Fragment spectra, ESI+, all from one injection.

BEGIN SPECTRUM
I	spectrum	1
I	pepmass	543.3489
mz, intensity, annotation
213.159, 100, C11H21N2O2+
214.158, 99, C15H20N+
197.126, 91, 
86.097, 81, C5H12N+
341.215, 59, 
242.152, 56, 
224.137, 54, 
186.087, 51, C7H12N3O3+
217.119, 50, 
120.080, 49, C8H10N+
187.110, 49, C13H15O+
203.140, 47, C9H19N2O3+
225.121, 47, 
200.138, 44, C9H18N3O2+
215.140, 44, 
199.180, 44, C11H23N2O+
183.114, 42, C9H15N2O2+
129.101, 42, 
END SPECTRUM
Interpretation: Ion C25H47N6O7+, likely [M+H]+ of C25H46N6O7; structure open. A better scan would help confirm this. Retention 199 s.

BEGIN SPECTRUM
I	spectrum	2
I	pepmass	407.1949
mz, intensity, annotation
407.194, 100, precursor
242.092, 10, C16H13NNa+
233.079, 9, 
387.075, 7, 
137.057, 6, C6H10NaO2+
267.167, 5, 
343.082, 4, 
186.092, 4, C12H12NO+
369.066, 3, 
203.078, 3, C9H12N2NaO2+
405.245, 3, 
221.090, 3, 
325.075, 2, 
333.117, 2, 
145.070, 2, 
217.068, 2, 
109.064, 2, C7H9O+
223.065, 2, 
END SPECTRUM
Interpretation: Best ion formula, uncertain: C22H28N2NaO4+. A better scan would help confirm this. Retention 223 s.

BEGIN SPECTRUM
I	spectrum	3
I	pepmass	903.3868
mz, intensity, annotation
463.189, 100, 
464.191, 26, 
900.361, 11, 
465.193, 10, 
899.354, 7, 
901.360, 5, 
207.070, 5, 
447.237, 5, 
147.043, 5, C9H7O2+
485.280, 5, 
599.284, 4, 
616.287, 4, 
244.129, 4, 
517.290, 4, 
167.075, 4, 
234.095, 4, C7H17NNaO6+
394.272, 4, 
553.706, 4, 
END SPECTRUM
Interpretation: [2M+Na]+ of C24H28N2O6; a weak lead is Diferuloyl putrescine, COc1cc(C=CC(=O)NCCCCNC(=O)C=Cc2ccc(O)c(OC)c2)ccc1O or something close to it. This ion alone may not settle the call. Retention 248 s.

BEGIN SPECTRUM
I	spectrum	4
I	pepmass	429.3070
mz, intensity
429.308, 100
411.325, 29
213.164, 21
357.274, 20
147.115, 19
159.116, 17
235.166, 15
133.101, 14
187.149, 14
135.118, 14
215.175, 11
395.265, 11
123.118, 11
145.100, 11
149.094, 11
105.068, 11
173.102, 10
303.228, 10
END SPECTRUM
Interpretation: By mass alone: 133.101 C10H13+, 123.118 C9H15+. No formula scored well. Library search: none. Retention 377 s.

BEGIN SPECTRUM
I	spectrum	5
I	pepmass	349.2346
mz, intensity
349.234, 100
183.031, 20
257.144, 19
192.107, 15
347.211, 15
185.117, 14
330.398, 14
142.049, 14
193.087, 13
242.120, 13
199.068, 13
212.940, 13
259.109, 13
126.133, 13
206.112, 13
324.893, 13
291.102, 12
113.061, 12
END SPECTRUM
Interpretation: Best ion formula, uncertain: C19H34NaO4+. This ion alone may not settle the call. Some main peaks are unassigned, so the spectrum may be mixed. Retention 408 s.

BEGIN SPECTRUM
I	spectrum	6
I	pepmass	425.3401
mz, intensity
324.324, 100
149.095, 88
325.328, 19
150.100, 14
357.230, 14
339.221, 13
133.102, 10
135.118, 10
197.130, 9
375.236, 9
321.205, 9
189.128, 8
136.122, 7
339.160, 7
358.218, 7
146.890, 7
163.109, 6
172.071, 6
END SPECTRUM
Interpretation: Best ion formula, uncertain: C29H45O2+. Some main peaks are unassigned, so the spectrum may be mixed. Retention 427 s.

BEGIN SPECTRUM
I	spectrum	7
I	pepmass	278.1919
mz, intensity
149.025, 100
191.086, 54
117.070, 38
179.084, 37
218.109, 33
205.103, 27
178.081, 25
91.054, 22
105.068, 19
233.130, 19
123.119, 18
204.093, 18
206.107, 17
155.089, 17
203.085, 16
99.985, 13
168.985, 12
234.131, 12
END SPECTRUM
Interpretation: Composition C20H24N+; not identified further. Retention 439 s.

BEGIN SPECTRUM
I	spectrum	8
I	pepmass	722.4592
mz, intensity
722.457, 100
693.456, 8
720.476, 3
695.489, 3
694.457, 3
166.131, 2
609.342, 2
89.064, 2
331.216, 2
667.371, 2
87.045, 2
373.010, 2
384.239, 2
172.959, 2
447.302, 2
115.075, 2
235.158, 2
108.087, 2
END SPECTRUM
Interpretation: By mass alone: 87.045 C4H7O2+. No formula scored well. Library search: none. Retention 470 s.

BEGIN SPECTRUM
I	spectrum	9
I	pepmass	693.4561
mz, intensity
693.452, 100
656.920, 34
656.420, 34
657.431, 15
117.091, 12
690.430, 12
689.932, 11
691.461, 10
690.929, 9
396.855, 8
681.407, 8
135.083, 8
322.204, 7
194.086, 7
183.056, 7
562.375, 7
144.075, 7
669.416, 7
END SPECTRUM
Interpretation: Losses from the precursor: 2 H2O to 657.431. By mass alone: 144.075 C5H10N3O2+, 117.091 C6H13O2+. No formula scored well. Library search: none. Retention 476 s.

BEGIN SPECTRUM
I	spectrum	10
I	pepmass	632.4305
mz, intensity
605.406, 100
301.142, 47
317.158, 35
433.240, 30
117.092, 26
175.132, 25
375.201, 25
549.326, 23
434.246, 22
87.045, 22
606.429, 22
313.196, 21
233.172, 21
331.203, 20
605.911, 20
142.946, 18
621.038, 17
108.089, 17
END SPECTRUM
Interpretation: By mass alone: 117.092 C6H13O2+, 87.045 C4H7O2+. No formula scored well. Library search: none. Retention 476 s.

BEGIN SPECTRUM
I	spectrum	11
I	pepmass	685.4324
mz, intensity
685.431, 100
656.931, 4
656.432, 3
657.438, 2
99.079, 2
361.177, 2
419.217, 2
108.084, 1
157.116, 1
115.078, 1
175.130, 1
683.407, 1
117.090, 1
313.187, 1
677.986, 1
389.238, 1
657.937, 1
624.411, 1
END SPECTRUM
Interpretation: Losses from the precursor: CO to 657.438. No formula scored well. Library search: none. Retention 487 s.

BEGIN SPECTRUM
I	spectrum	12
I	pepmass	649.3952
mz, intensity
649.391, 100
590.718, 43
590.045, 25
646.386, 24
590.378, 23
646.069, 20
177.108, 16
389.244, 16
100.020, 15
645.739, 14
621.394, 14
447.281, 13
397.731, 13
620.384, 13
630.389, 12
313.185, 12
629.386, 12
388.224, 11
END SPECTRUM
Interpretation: Losses from the precursor: HF to 629.386. No formula scored well. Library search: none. Retention 534 s.

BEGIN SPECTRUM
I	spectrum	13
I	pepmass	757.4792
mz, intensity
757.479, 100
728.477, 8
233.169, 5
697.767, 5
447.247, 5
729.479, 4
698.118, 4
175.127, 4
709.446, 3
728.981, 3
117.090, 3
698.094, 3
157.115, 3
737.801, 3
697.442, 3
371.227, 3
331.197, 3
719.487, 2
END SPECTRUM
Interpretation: Losses from the precursor: CO to 729.479. No formula scored well. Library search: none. Retention 536 s.

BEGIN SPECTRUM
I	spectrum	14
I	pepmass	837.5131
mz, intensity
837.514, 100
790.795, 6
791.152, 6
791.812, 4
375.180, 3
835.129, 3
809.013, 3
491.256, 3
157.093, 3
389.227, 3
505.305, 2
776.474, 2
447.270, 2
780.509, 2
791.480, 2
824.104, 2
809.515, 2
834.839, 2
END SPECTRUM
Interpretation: Losses from the precursor: CO to 809.515. No formula scored well. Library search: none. Retention 553 s.

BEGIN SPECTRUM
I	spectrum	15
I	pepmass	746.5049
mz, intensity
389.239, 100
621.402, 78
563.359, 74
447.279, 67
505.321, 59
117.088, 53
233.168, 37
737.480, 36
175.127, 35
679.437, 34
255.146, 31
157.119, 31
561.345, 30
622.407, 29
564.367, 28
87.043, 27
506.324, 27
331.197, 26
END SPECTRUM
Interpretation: By mass alone: 87.043 C4H7O2+. No formula scored well. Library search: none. Retention 559 s.

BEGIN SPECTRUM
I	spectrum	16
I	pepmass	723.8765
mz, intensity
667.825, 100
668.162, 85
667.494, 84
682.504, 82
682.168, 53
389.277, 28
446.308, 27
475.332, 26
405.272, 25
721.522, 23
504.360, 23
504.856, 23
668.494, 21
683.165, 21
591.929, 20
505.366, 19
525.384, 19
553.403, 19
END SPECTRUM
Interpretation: No formula scored well. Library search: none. Retention 644 s.

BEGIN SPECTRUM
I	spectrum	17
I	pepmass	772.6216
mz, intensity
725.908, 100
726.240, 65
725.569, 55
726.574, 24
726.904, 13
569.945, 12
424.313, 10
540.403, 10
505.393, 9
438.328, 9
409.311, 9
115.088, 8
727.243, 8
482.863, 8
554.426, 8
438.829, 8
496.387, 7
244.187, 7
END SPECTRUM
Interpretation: Best ion formula, uncertain: C44H87NO7P+. Some main peaks are unassigned, so the spectrum may be mixed. Retention 697 s.

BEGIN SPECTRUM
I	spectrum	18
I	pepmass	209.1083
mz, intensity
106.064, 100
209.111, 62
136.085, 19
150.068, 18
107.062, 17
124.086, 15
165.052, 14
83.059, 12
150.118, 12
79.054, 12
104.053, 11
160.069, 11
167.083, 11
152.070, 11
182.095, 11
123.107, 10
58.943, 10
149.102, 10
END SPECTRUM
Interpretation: Losses from the precursor: C3H2O3 to 123.107. By mass alone: 79.054 C6H7+. Tentative formulas, best first: C14H13N2+ (score 0.15, explains 26%). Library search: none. Retention 841 s.

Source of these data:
Organism: Mus musculus
MS platform: maXis
Study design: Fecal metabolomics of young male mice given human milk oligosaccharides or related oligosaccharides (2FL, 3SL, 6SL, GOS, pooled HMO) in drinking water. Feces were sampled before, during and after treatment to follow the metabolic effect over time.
Treatment stage: Post-treatment
Time: day after treatment: d18
Treatment: pHMO in drinking water
Material: feces
Method: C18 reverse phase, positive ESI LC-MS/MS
